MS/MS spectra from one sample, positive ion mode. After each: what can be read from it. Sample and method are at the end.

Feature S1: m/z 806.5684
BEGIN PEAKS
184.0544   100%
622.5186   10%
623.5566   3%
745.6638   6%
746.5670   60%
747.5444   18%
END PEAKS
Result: Best ion formula, uncertain: C46H81NO8P+. Some main peaks are unassigned, so the spectrum may be mixed. Observed at 18.0 min.

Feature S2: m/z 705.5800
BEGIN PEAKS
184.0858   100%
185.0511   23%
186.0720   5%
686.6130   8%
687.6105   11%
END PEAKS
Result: Best ion formula, uncertain: C40H82O7P+. A better scan would help confirm this. Estimated probability 0.54. Observed at 18.1 min.

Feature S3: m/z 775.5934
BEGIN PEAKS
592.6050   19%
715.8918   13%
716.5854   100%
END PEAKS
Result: Best ion formula, uncertain: C42H84N2O8P+. A better scan would help confirm this. Estimated probability 0.61. Observed at 19.3 min.
Peak assignments: 592.6050 C39H78NO2+

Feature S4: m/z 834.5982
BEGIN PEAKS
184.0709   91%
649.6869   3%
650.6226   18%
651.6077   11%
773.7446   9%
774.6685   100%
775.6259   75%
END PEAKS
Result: Best ion formula, uncertain: C48H85NO8P+. A better scan would help confirm this. Observed at 19.7 min.

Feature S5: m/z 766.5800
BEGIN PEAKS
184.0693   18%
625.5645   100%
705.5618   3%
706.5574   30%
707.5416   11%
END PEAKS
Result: Precursor loses C2H4O2 to 706.5574, C2H8NO4P to 625.5645. Formula: undetermined. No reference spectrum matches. Observed at 19.8 min.

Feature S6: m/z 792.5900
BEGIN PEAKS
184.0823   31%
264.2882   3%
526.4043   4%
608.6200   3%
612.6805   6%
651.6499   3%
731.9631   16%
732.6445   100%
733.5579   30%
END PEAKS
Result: Best ion formula, uncertain: C46H83NO7P+. Some main peaks are unassigned, so the spectrum may be mixed. Observed at 19.9 min.

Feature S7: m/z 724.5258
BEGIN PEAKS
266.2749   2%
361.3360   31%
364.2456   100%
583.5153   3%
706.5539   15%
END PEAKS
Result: Best ion formula, uncertain: C41H75NO7P+. A better scan would help confirm this. Observed at 20.0 min.

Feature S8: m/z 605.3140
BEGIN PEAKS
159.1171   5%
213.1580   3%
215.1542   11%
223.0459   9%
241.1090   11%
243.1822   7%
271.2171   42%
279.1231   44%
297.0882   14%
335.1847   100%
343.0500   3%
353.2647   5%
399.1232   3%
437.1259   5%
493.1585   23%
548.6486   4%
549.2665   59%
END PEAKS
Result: Composition C33H51O6P2+; not identified further. A better scan would help confirm this. Observed at 20.2 min.

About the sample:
Acquired on: LTQ Velos ETD
Preparation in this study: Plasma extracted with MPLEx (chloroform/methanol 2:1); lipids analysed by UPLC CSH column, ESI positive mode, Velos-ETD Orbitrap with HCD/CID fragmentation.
This injection: run type: pooled QC; method: LC-MS/MS lipidomics, positive mode
Title: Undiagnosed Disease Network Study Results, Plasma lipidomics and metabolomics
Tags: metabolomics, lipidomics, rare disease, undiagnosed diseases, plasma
